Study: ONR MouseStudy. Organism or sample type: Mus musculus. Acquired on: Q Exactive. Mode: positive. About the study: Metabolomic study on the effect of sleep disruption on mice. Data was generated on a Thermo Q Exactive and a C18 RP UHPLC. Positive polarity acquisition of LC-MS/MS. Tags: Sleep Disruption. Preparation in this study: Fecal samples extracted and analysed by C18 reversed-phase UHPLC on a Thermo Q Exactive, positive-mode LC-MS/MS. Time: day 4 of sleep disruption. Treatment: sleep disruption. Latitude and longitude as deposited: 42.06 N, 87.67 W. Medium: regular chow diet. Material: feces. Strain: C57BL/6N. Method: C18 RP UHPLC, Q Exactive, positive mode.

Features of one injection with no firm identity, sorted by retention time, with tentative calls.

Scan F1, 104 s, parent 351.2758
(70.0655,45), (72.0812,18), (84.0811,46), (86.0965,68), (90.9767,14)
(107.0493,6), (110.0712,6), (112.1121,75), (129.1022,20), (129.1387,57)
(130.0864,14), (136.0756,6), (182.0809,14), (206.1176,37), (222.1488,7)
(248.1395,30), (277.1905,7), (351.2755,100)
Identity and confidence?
Best ion formula, uncertain: C19H35N4O2+. Estimated probability 0.72.
Assigned peaks: 351.2755 C19H35N4O2+ (precursor); 277.1905 C16H25N2O2+; 222.1488 C13H20NO2+; 206.1176 C12H16NO2+; 182.0809 C7H10N4O2+•; 136.0756 C8H10NO+; 130.0864 C6H12NO2+; 129.1387 C7H17N2+; 129.1022 C6H13N2O+; 112.1121 C7H14N+; 110.0712 C5H8N3+; 107.0493 C7H7O+; 86.0965 C5H12N+; 84.0811 C5H10N+; 72.0812 C4H10N+; 70.0655 C4H8N+
Structure candidates for C19H34N4O2 [M+H]+, most likely first: NCCCNCCCCNCCCNC(=O)CCc1ccc(O)cc1 41%; COc1ccc(CC(=O)NCCCNCCCCNCCCN)cc1 9%; other 50%

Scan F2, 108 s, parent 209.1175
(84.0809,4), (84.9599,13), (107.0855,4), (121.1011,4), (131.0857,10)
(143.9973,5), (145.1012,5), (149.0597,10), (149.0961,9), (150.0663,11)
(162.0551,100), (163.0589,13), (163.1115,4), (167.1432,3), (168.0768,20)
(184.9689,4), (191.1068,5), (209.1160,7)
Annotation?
The ion is C12H17O3+. This ion alone may not settle the call. Much of the strong signal is not assigned to this ion.

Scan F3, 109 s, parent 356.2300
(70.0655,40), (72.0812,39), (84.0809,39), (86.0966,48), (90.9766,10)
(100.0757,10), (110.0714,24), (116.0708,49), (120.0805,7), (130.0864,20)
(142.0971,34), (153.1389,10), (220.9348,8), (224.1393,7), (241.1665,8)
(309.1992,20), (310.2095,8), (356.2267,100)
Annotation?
Likely formula C16H29N5O4 ([M+H]+, ion C16H30N5O4+). This scan alone may not settle the call. Estimated probability 0.86.
Assigned peaks: 356.2267 C16H30N5O4+ (precursor); 241.1665 C11H21N4O2+; 224.1393 C11H18N3O2+; 153.1389 C9H17N2+; 142.0971 C6H12N3O+; 130.0864 C6H12NO2+; 120.0805 C8H10N+; 116.0708 C5H10NO2+; 110.0714 C5H8N3+; 100.0757 C5H10NO+; 86.0966 C5H12N+; 84.0809 C5H10N+; 72.0812 C4H10N+; 70.0655 C4H8N+
Structure candidates for C16H29N5O4 [M+H]+, most likely first: CC(C)C(NC(=O)CCCCN=C(N)N)C(=O)N1CCCC1C(=O)O (in silico) 11%; other 89%

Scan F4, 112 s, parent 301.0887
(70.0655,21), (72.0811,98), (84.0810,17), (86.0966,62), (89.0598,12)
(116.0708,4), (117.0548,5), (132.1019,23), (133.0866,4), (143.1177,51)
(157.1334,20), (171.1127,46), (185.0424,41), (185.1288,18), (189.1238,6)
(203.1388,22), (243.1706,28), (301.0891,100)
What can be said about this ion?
Low-mass fragments fit 89.0598 C4H9O2+, 86.0966 C5H12N+, 84.0810 C5H10N+, 72.0811 C4H10N+, 70.0655 C4H8N+. Possible markers: 86.0966 (leucine or isoleucine immonium), 84.0810 (lysine or pipecolate immonium), 70.0655 (proline immonium).

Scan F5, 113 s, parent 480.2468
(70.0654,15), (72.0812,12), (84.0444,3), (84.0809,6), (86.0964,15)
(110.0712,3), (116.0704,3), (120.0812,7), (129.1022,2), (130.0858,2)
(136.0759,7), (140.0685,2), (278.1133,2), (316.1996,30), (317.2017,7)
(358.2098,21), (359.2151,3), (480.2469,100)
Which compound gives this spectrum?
Likely formula C25H35N3O5 ([M+Na]+, ion C25H35N3NaO5+). This ion alone may not settle the call. Estimated probability 0.79.
Assigned peaks: 480.2469 C25H35N3NaO5+ (precursor); 358.2098 C18H29N3NaO3+; 316.1996 C16H27N3NaO2+; 140.0685 C5H11NNaO2+; 136.0759 C8H10NO+; 130.0858 C6H12NO2+; 129.1022 C6H13N2O+; 120.0812 C8H10N+; 116.0704 C5H10NO2+; 110.0712 C5H8N3+; 86.0964 C5H12N+; 84.0809 C5H10N+; 84.0444 C4H6NO+; 72.0812 C4H10N+; 70.0654 C4H8N+

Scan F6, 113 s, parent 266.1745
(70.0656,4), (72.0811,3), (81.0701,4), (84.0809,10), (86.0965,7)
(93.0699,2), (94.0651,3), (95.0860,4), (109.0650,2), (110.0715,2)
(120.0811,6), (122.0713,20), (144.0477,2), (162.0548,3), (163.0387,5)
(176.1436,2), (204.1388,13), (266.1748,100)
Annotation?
The ion is C15H24NO3+. Estimated probability 0.99.
Assigned peaks: 266.1748 C15H24NO3+ (precursor); 204.1388 C13H18NO+; 176.1436 C12H18N+; 120.0811 C8H10N+; 109.0650 C7H9O+; 95.0860 C7H11+; 94.0651 C6H8N+; 93.0699 C7H9+; 86.0965 C5H12N+; 84.0809 C5H10N+; 81.0701 C6H9+; 72.0811 C4H10N+; 70.0656 C4H8N+

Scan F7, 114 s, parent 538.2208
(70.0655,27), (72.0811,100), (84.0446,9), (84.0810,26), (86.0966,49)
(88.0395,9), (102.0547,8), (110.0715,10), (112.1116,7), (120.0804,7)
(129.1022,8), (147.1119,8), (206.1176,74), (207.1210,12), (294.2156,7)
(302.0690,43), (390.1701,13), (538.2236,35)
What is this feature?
Likely formula C25H35N3O8S ([M+H]+, ion C25H36N3O8S+). This scan alone may not settle the call. Estimated probability 0.85.
Assigned peaks: 538.2236 C25H36N3O8S+ (precursor); 302.0690 C12H16NO6S+; 206.1176 C12H16NO2+; 147.1119 C6H15N2O2+; 129.1022 C6H13N2O+; 120.0804 C8H10N+; 112.1116 C7H14N+; 110.0715 C5H8N3+; 102.0547 C4H8NO2+; 88.0395 C3H6NO2+; 86.0966 C5H12N+; 84.0810 C5H10N+; 84.0446 C4H6NO+; 72.0811 C4H10N+; 70.0655 C4H8N+

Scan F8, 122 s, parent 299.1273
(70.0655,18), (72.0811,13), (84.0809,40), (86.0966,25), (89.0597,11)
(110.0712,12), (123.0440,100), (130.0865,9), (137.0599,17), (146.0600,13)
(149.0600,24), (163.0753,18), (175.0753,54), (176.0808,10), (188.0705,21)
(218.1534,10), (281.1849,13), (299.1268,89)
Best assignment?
Low-mass fragments fit 89.0597 C4H9O2+, 86.0966 C5H12N+, 84.0809 C5H10N+, 72.0811 C4H10N+, 70.0655 C4H8N+. Possible markers: 86.0966 (leucine or isoleucine immonium), 84.0809 (lysine or pipecolate immonium), 70.0655 (proline immonium).

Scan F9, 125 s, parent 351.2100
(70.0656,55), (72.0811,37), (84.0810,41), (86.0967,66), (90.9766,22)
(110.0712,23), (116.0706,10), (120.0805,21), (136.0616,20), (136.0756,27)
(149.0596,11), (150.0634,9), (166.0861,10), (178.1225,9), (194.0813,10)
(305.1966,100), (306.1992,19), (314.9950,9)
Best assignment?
Low-mass fragments fit 120.0805 C8H10N+, 116.0706 C5H10NO2+, 86.0967 C5H12N+, 84.0810 C5H10N+, 72.0811 C4H10N+, 70.0656 C4H8N+. Possible markers: 120.0805 (phenylalanine immonium), 86.0967 (leucine or isoleucine immonium), 84.0810 (lysine or pipecolate immonium).

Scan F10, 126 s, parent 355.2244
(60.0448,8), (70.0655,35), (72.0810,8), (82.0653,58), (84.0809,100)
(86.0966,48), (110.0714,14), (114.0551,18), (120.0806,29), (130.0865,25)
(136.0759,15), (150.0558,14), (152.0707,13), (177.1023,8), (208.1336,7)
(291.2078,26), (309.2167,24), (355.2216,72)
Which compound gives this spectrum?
Likely formula C18H30N2O5 ([M+H]+, ion C18H31N2O5+). Estimated probability 0.75.
Assigned peaks: 355.2216 C18H31N2O5+ (precursor); 309.2167 C17H29N2O3+; 291.2078 C17H27N2O2+; 208.1336 C12H18NO2+; 177.1023 C10H13N2O+; 152.0707 C8H10NO2+; 150.0558 C8H8NO2+; 136.0759 C8H10NO+; 130.0865 C6H12NO2+; 120.0806 C8H10N+; 114.0551 C5H8NO2+; 86.0966 C5H12N+; 84.0809 C5H10N+; 82.0653 C5H8N+; 72.0810 C4H10N+; 70.0655 C4H8N+; 60.0448 C2H6NO+

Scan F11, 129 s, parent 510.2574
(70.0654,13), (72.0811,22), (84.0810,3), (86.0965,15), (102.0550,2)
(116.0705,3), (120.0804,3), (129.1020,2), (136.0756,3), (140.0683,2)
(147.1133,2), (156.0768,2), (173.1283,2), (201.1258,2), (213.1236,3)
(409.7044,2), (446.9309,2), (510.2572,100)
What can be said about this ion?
Likely formula C26H37N3O6 ([M+Na]+, ion C26H37N3NaO6+). Likely class: Phenols. This ion alone may not settle the call. Estimated probability 0.86.
Assigned peaks: 510.2572 C26H37N3NaO6+ (precursor); 201.1258 C12H18NaO+; 173.1283 C8H17N2O2+; 156.0768 C6H10N3O2+; 147.1133 C6H15N2O2+; 140.0683 C5H11NNaO2+; 136.0756 C8H10NO+; 129.1020 C6H13N2O+; 120.0804 C8H10N+; 116.0705 C5H10NO2+; 102.0550 C4H8NO2+; 86.0965 C5H12N+; 84.0810 C5H10N+; 72.0811 C4H10N+; 70.0654 C4H8N+

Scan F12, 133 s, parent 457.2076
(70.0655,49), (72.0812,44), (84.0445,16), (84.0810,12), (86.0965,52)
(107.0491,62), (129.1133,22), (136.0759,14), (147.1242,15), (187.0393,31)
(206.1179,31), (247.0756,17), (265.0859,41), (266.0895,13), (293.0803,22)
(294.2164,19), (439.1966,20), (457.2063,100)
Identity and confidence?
Precursor loses H2O to 439.1966. Low-mass fragments fit 147.1242 C5H15N4O+, 86.0965 C5H12N+, 84.0810 C5H10N+, 84.0445 C4H6NO+, 72.0812 C4H10N+, 70.0655 C4H8N+. Possible markers: 86.0965 (leucine or isoleucine immonium), 84.0810 (lysine or pipecolate immonium), 84.0445 (glutamate or glutamine fragment). Ranked ion formulas (unconfirmed): C23H29N4O6+ (95% of fragment height).

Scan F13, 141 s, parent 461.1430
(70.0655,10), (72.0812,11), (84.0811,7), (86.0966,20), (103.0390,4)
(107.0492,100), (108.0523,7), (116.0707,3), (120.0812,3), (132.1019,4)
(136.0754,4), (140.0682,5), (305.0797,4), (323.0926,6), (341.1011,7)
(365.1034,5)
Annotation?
Low-mass fragments fit 86.0966 C5H12N+, 84.0811 C5H10N+, 72.0812 C4H10N+, 70.0655 C4H8N+. Possible markers: 86.0966 (leucine or isoleucine immonium).

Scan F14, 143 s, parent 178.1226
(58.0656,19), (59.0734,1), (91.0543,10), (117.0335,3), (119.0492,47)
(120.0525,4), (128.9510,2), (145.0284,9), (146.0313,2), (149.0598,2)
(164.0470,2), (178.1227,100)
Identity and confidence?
Likely formula C11H16NO ([M]+, ion C11H16NO+). This scan alone may not settle the call. Estimated probability 0.77.
Assigned peaks: 178.1227 C11H16NO+ (precursor); 119.0492 C8H7O+; 91.0543 C7H7+; 58.0656 C3H8N+
Structure candidates for C11H16NO [M]+, most likely first: (3-formylphenyl)methyl-trimethylazanium, C[N+](C)(C)Cc1cccc(C=O)c1 23%; trimethyl(phenacyl)azanium, C[N+](C)(C)CC(=O)c1ccccc1 13%; (2-formylphenyl)methyl-trimethylazanium, C[N+](C)(C)Cc1ccccc1C=O 8%; (4-formylphenyl)methyl-trimethylazanium, C[N+](C)(C)Cc1ccc(C=O)cc1 3%; other 53%

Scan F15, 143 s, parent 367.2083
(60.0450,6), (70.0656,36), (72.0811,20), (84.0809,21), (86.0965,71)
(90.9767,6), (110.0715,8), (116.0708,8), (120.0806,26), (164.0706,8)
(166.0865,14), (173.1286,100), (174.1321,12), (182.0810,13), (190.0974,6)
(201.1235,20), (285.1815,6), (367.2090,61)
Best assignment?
Best ion formula, uncertain: C15H31N2O8+. This ion alone may not settle the call. Estimated probability 0.52.
Assigned peaks: 367.2090 C15H31N2O8+ (precursor); 285.1815 C14H25N2O4+; 201.1235 C9H17N2O3+; 182.0810 C9H12NO3+; 173.1286 C8H17N2O2+; 166.0865 C9H12NO2+; 164.0706 C9H10NO2+; 120.0806 C8H10N+; 116.0708 C5H10NO2+; 86.0965 C5H12N+; 84.0809 C5H10N+; 72.0811 C4H10N+; 70.0656 C4H8N+; 60.0450 C2H6NO+
